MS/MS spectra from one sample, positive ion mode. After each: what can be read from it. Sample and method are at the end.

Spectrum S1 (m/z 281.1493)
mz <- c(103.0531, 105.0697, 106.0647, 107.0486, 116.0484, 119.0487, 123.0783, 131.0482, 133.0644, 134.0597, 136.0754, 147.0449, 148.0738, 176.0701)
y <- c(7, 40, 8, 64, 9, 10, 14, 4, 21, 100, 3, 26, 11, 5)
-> Ion formula probably C14H21N2O4+. (p = 0.56). RT = 1.5 min.
Peaks:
  103.0531: C8H7+
  105.0697: C8H9+
  106.0647: C7H8N+
  107.0486: C7H7O+
  116.0484: C8H6N+
  119.0487: C8H7O+
  131.0482: C9H7O+
  133.0644: C9H9O+
  134.0597: C8H8NO+
  176.0701: C10H10NO2+

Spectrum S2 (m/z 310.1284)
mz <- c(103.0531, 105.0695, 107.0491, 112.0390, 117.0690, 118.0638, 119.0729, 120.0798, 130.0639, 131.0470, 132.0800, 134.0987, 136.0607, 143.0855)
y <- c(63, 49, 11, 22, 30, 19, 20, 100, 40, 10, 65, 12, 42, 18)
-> Neutral losses: C8H13NO5 to 107.0491. Low-mass fragments fit 136.0607 C5H6N5+, 132.0800 C9H10N+, 130.0639 C9H8N+, 120.0798 C8H10N+, 117.0690 C9H9+, 112.0390 C5H6NO2+, 107.0491 C7H7O+, 105.0695 C8H9+. Commonly read as 136.0607 (protonated adenine), 130.0639 (indole methylene), 120.0798 (phenylalanine immonium), though other structures fit. RT = 1.5 min

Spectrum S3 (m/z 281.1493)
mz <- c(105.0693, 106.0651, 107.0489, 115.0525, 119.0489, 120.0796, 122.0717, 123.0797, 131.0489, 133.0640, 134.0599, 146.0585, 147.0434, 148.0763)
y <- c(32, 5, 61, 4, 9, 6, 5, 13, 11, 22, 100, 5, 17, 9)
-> Ion formula probably C14H21N2O4+. (p = 0.56). RT = 1.6 min.
Peaks:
  105.0693: C8H9+
  106.0651: C7H8N+
  107.0489: C7H7O+
  119.0489: C8H7O+
  120.0796: C8H10N+
  123.0797: C8H11O+
  131.0489: C9H7O+
  133.0640: C9H9O+
  134.0599: C8H8NO+
  146.0585: C9H8NO+
  147.0434: C9H7O2+

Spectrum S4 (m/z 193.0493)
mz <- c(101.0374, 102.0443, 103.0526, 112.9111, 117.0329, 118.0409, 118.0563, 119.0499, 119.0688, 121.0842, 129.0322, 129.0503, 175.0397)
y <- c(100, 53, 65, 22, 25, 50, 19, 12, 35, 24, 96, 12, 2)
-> Likely formula C10H8O4 ([M+H]+, ion C10H9O4+). This scan alone may not settle the call. (p = 0.90). RT = 1.5 min.
Peaks:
  101.0374: C8H5+ (loss of C2H4O4)
  117.0329: C8H5O+ (loss of C2H4O3)
  118.0409: C8H6O+•
  129.0322: C9H5O+ (loss of CH2O2 + H2O)
Chance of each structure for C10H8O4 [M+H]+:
  4-[(E)-2-carboxyethenyl]benzoic acid, O=C(O)C=Cc1ccc(C(=O)O)cc1 (10%)
  cubane-1,4-dicarboxylic acid, O=C(O)C12C3C4C1C1C2C3C41C(=O)O (3%)
  other (87%)

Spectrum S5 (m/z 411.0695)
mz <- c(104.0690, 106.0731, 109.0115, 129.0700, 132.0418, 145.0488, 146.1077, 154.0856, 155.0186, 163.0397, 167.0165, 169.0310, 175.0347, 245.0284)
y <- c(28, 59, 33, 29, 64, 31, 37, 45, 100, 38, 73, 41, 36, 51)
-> Low-mass fragments fit 154.0856 C8H12NO2+, 145.0488 C6H9O4+. RT = 1.6 min

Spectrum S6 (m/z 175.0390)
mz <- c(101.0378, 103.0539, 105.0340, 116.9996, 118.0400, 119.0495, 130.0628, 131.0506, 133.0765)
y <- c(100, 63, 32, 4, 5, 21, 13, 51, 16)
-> Ion formula probably C10H7O3+. (p = 0.79). RT = 1.5 min.
Peaks:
  101.0378: C8H5+ (loss of C2H2O3)
  103.0539: C8H7+ (loss of C2O3)
  119.0495: C8H7O+ (loss of C2O2)

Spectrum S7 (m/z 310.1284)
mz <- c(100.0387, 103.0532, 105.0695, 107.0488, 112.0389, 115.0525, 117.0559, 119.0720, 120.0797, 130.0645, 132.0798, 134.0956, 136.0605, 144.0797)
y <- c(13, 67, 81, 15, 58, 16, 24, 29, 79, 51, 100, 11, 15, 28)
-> Neutral losses: C6H8O6 to 134.0956, C6H12O6 to 130.0645, C8H13NO5 to 107.0488. Formula candidates: C15H20NO6+ 0.53. The first would be C15H19NO6 as [M+H]+. If C15H20NO6+: assigned ions: 144.0797 C10H10N+, 136.0605 C4H10NO4+, 134.0956 C9H12N+, 132.0798 C9H10N+, 130.0645 C9H8N+, 120.0797 C8H10N+, 112.0389 C5H6NO2+, 107.0488 C7H7O+, 105.0695 C8H9+, 103.0532 C8H7+, 100.0387 C4H6NO2+. RT = 1.5 min

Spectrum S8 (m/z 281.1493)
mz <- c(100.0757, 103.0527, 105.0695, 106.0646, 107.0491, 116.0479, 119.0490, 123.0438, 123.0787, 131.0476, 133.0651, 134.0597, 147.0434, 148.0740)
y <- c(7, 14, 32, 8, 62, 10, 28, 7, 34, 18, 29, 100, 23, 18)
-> Ion formula probably C14H21N2O4+. (p = 0.56). RT = 1.5 min.
Peaks:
  100.0757: C5H10NO+
  103.0527: C8H7+
  105.0695: C8H9+
  106.0646: C7H8N+
  107.0491: C7H7O+
  119.0490: C8H7O+
  123.0438: C7H7O2+
  131.0476: C9H7O+
  133.0651: C9H9O+
  134.0597: C8H8NO+
  147.0434: C9H7O2+
  148.0740: C9H10NO+

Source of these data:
Species: Oldenlandia diffusa
Instrument: 6545 Q-TOF LC/MS
Study design: Herbal medicine extract of Oldenlandia diffusa (BHSSC) was prepared with 50% ethanol and profiled by LC-Q-TOF in positive ion mode. Five replicate data-dependent acquisition runs are provided with no comparison groups.
Preparation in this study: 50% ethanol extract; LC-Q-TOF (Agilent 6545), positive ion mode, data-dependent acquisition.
Material: herbal medicine (traditional Chinese medicine) extract
Extract: 50% ethanol
Study: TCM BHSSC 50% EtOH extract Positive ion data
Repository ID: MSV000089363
